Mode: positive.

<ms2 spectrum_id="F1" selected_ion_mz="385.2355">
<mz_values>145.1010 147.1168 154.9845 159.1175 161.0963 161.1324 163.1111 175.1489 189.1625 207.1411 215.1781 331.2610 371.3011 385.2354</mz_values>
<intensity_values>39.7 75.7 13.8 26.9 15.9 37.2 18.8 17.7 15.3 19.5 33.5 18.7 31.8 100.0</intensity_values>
<ion>"" "" "" "" "C11H13O+" "" "C11H15O+" "C13H19+" "" "" "" "" "" "precursor"</ion>
</ms2>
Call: Ion C22H34NaO4+, likely [M+Na]+ of C22H34O4; structure open. Class: Fatty Acyls. (p = 0.76). Retention 2.9 min.

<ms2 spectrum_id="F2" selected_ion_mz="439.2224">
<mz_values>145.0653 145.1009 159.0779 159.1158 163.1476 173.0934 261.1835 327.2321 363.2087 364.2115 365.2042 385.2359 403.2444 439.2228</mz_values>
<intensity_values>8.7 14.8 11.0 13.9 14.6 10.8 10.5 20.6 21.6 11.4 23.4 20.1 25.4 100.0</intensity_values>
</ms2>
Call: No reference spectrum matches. No confident formula. Losses from the precursor: HCl to 403.2444. Retention 3.0 min.

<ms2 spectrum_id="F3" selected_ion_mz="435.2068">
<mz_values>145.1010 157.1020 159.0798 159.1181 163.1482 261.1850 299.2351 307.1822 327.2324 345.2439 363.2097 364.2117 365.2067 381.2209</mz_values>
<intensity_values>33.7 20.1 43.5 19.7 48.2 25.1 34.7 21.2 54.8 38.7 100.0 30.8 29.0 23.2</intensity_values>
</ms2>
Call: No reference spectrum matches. No confident formula. Small ions: 159.0798 C11H11O+. Retention 3.0 min.

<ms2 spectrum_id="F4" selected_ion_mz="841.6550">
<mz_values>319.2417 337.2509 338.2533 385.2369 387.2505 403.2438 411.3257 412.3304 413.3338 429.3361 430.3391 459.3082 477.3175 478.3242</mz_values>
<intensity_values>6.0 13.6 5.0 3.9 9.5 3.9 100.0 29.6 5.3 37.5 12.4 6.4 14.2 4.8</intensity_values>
<ion>"C24H31+" "" "" "" "" "" "C28H43O2+" "" "" "C28H45O3+" "" "" "" ""</ion>
</ms2>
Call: Ion formula probably C52H89O8+. (p = 0.55). Retention 3.1 min.

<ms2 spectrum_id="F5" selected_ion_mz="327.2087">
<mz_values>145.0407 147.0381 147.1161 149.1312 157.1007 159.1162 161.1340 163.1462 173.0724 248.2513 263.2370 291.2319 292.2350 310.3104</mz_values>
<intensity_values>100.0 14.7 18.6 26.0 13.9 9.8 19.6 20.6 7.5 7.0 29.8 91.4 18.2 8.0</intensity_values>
<ion>"C7H10ClO+ (C12H22O lost)" "" "" "" "C12H13+ (C7H19ClO2 lost)" "" "" "" "C9H14ClO+ (C10H18O lost)" "" "C18H31O+ (CHClO lost)" "C19H31O2+ (HCl lost)" "" ""</ion>
</ms2>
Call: Ion formula probably C19H32ClO2+. (p = 0.55). Retention 3.2 min.

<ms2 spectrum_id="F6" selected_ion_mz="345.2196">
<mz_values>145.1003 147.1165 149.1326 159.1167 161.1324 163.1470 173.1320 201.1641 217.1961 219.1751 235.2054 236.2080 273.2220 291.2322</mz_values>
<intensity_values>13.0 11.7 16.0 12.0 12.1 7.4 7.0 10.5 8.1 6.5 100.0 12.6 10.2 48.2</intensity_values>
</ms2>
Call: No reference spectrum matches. No confident formula. Small ions: 173.1320 C13H17+. Retention 3.2 min.

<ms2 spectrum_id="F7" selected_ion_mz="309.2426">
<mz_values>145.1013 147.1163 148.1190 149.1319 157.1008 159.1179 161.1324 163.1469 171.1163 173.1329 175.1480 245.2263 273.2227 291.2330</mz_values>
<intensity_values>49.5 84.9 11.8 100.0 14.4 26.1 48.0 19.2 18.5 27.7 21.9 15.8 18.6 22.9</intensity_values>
<ion>"" "" "" "" "C12H13+ (C7H20O3 lost)" "" "" "" "" "" "C13H19+ (C6H14O3 lost)" "C18H29+ (CH2O2 + H2O lost)" "" ""</ion>
</ms2>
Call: Ion C19H33O3+, likely [M+H]+ of C19H32O3; structure open. (p = 0.75). Retention 3.3 min.

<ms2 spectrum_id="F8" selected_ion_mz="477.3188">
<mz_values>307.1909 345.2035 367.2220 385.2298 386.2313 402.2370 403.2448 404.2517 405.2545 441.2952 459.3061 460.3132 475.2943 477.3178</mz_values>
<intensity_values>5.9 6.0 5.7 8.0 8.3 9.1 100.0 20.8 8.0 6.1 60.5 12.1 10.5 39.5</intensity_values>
<ion>"C18H27O4+ (C8H19NaO2 lost)" "C19H30NaO4+ (C7H16O2 lost)" "" "" "" "" "C22H36NaO5+ (C4H10O lost)" "C22H37NaO5+•" "" "" "" "" "" "precursor"</ion>
</ms2>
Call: Ion formula probably C26H46NaO6+. (p = 0.72). Retention 3.3 min.

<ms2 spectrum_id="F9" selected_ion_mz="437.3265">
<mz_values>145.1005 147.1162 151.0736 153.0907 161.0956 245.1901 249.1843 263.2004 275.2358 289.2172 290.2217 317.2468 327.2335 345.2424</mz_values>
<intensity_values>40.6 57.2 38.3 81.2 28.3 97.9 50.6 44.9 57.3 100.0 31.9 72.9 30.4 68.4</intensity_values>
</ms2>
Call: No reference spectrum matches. No confident formula. Small ions: 161.0956 C11H13O+, 153.0907 C9H13O2+. Retention 3.4 min.

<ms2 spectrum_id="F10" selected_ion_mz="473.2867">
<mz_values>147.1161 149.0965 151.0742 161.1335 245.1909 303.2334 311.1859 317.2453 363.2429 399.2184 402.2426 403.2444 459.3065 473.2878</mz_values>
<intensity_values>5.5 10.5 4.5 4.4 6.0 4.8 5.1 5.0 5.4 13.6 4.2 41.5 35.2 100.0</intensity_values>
<ion>"" "C10H13O+" "C9H11O2+" "" "" "" "C17H27O5+ (C9H15NaO lost)" "C19H34NaO2+ (C7H8O4 lost)" "" "" "" "C22H36NaO5+ (C4H6O lost)" "" "precursor"</ion>
</ms2>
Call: Ion formula probably C26H42NaO6+. A better scan would help confirm this. (p = 0.75). Retention 3.4 min.

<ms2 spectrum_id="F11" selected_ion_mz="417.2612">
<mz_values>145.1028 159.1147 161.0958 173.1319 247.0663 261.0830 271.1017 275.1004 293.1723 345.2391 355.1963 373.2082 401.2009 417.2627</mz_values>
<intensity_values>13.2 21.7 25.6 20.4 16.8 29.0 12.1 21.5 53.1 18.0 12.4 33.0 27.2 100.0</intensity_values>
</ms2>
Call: Ion C23H38NaO5+, likely [M+Na]+ of C23H38O5; structure open. Retention 3.4 min.

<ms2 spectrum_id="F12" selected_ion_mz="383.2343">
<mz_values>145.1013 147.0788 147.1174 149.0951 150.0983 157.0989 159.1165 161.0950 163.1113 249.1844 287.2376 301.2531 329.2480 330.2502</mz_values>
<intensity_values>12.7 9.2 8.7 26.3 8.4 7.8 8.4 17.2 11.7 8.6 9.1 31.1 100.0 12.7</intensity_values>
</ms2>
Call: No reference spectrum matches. No confident formula. Small ions: 163.1113 C11H15O+. Retention 3.5 min.

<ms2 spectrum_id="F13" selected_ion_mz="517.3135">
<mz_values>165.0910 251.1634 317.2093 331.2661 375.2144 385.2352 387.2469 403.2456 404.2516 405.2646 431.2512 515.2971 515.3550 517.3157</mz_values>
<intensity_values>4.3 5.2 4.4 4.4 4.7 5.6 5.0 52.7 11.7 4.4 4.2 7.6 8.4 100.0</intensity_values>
<ion>"C10H13O2+" "C15H23O3+" "C18H30NaO3+" "" "C20H32NaO5+ (C8H14O2 lost)" "C22H34NaO4+ (C6H12O3 lost)" "" "C22H36NaO5+ (C6H10O2 lost)" "" "" "" "" "" "precursor"</ion>
</ms2>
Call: Ion formula probably C28H46NaO7+. (p = 0.55). Retention 3.5 min.

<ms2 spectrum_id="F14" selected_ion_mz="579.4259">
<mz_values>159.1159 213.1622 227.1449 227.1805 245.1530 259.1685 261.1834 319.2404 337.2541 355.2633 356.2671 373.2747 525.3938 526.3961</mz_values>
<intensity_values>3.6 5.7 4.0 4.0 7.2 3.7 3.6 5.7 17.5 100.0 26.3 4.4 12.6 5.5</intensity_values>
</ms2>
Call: Ion C34H59O7+, likely [M+H]+ of C34H58O7; structure open. Some main peaks are unassigned, so the spectrum may be mixed. Retention 3.5 min.

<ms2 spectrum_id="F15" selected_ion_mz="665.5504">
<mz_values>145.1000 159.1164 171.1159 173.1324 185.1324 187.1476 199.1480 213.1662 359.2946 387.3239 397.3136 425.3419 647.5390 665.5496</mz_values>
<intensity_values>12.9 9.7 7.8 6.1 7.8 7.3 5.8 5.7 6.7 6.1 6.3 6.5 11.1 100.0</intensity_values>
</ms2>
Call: Ion formula probably C44H73O4+. Retention 3.6 min.

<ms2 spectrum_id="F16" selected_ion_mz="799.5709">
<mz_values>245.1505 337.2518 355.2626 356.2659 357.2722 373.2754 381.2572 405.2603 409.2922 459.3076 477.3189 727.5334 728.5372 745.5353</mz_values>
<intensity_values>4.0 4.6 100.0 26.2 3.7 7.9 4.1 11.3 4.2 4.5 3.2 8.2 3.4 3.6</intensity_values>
<ion>"" "C24H33O+" "C24H35O2+" "" "" "" "C29H33+" "" "" "" "" "" "" ""</ion>
</ms2>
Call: [M+H]+ of C48H78O9; a weak lead is CC(CCC(=O)OC1CCC2(C)C(C1)CC(O)C1C2CC(O)C2(C)C(C(C)CCC(=O)O)CCC12)C1CCC2C3C(O)CC4CC(O)CCC4(C)C3CC(O)C12C or something close to it. A better scan would help confirm this. (p = 0.50). Retention 3.6 min.
Possible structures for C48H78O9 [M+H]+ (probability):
  CC(CCC(=O)OC1CCC2(C)C(C1)CC(O)C1C2CC(O)C2(C)C(C(C)CCC(=O)O)CCC12)C1CCC2C3C(O)CC4CC(O)CCC4(C)C3CC(O)C12C 28%
  CC(CCC(=O)OC(=O)CCC(C)C1CCC2C3C(O)CC4CC(O)CCC4(C)C3CC(O)C12C)C1CCC2C3C(O)CC4CC(O)CCC4(C)C3CC(O)C12C 23%
  none of these 49%

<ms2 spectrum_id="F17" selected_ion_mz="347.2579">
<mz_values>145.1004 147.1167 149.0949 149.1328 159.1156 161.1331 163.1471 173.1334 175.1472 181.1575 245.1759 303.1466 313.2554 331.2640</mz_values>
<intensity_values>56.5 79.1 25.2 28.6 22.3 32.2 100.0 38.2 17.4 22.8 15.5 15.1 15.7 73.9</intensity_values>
<ion>"" "" "" "" "" "" "" "" "C13H19+ (C9H16O3 lost)" "C12H21O+ (C10H14O2 lost)" "" "" "" ""</ion>
</ms2>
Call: Ion C22H35O3+, likely [M+H]+ of C22H34O3; structure open. (p = 0.89). Retention 3.6 min.

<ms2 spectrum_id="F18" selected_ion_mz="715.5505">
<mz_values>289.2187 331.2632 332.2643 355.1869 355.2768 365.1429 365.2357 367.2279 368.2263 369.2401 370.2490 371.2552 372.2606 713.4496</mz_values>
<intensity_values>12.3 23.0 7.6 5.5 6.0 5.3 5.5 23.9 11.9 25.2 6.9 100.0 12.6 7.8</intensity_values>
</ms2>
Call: Ion formula probably C44H75O7+. This ion alone may not settle the call. Retention 3.7 min.

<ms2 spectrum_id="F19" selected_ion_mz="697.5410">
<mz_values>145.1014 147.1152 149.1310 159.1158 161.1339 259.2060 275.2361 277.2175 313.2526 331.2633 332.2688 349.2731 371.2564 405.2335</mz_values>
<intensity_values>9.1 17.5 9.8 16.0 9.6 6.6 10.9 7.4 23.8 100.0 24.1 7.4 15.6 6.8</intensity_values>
<ion>"" "" "" "" "" "C18H27O+" "C19H31O+" "" "C22H33O+" "C22H35O2+" "" "C22H37O3+" "" ""</ion>
</ms2>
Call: Ion formula probably C44H73O6+. (p = 0.85). Retention 3.7 min.

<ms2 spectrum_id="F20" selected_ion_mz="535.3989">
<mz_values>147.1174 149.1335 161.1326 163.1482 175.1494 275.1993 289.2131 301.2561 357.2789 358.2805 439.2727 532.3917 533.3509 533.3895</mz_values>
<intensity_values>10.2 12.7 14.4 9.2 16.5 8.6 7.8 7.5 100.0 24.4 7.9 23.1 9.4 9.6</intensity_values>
<ion>"" "" "" "" "" "C18H27O2+" "" "" "C24H37O2+ (C8H18O4 lost)" "" "" "" "" ""</ion>
</ms2>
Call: Ion formula probably C32H55O6+. (p = 0.55). Retention 3.8 min.

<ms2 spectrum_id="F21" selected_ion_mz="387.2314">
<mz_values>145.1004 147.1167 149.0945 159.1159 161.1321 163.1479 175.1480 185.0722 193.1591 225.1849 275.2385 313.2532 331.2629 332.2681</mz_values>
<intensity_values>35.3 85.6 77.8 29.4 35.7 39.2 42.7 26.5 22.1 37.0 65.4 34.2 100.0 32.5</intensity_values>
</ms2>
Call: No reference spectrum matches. No confident formula. Retention 3.9 min.

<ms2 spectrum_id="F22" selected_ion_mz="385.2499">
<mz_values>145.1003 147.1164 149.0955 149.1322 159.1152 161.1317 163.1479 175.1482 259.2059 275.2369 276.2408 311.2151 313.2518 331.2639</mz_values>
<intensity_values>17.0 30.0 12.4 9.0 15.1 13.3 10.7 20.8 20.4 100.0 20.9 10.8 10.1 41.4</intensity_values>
<ion>"" "" "C10H13O+" "" "" "" "" "C13H19+" "" "C19H31O+ (C3H7ClO2 lost)" "" "" "C22H33O+ (H5ClO2 lost)" ""</ion>
</ms2>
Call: Ion formula probably C22H38ClO3+. This ion alone may not settle the call. (p = 0.55). Retention 3.9 min.

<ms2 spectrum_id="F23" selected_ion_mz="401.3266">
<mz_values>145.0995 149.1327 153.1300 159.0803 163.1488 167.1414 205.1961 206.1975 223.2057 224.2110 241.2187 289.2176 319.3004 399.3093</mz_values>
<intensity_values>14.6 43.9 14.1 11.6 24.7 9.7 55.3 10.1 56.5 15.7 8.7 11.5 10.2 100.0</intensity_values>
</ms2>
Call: Ion C23H45O5+, likely [M+H]+ of C23H44O5; structure open. Retention 4.0 min.

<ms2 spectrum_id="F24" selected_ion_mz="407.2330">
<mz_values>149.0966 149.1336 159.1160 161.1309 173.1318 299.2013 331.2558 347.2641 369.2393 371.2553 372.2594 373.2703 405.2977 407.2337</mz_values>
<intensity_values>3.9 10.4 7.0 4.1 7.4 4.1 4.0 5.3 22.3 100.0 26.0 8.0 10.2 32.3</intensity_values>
<ion>"" "" "" "" "C13H17+" "" "" "" "" "C22H36NaO3+ (HCl lost)" "" "" "" "precursor"</ion>
</ms2>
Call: Ion formula probably C22H37ClNaO3+. (p = 0.74). Retention 4.0 min.

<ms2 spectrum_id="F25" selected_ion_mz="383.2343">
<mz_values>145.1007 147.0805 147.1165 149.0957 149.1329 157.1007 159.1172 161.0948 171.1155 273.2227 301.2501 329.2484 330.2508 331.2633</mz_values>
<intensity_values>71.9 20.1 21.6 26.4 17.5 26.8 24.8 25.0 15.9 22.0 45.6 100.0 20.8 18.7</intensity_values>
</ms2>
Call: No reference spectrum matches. No confident formula. Small ions: 157.1007 C12H13+, 149.0957 C10H13O+. Retention 4.0 min.

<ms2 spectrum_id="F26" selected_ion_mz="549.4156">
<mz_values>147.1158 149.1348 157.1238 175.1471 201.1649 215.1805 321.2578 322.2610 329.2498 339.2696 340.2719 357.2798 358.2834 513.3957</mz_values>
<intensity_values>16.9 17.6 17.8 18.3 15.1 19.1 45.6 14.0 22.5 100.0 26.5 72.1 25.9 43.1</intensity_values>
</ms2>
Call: Ion formula probably C33H57O6+. Retention 4.0 min.

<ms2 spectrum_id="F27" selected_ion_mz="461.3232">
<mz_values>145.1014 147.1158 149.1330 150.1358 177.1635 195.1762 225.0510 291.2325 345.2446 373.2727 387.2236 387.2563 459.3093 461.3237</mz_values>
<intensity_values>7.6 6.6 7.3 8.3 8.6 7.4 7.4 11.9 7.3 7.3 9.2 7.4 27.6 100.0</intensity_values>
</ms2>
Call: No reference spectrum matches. No confident formula. Retention 4.1 min.

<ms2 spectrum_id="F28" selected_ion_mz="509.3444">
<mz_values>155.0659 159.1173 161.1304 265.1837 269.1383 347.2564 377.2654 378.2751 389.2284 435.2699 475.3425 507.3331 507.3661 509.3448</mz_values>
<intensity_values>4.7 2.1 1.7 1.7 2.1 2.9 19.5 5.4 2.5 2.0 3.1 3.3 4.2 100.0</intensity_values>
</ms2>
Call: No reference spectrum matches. No confident formula. Retention 4.1 min.

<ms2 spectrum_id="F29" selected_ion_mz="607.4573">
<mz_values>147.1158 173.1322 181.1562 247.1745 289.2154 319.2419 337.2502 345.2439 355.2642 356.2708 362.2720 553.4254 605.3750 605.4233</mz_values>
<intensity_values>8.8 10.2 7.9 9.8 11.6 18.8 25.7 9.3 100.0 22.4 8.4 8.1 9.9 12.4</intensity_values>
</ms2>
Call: Composition C36H63O7+; not identified further. Some main peaks are unassigned, so the spectrum may be mixed. Retention 4.2 min.

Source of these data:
MS platform: maXis
Study design: Synthetic mixtures of acyl esters were made by esterification with fatty acids of different chain lengths and analysed by LC-MS/MS to create reference MS/MS spectra. These spectra support reverse metabolomics searches of public data. No biological comparison is designed.
Sample: run type: standard; material: synthetic acyl ester mixture with fatty acid C22:3; method: LC-MS/MS, maXis Q-ToF, positive mode
Data set: Synthetic mixtures of acyl esters
MassIVE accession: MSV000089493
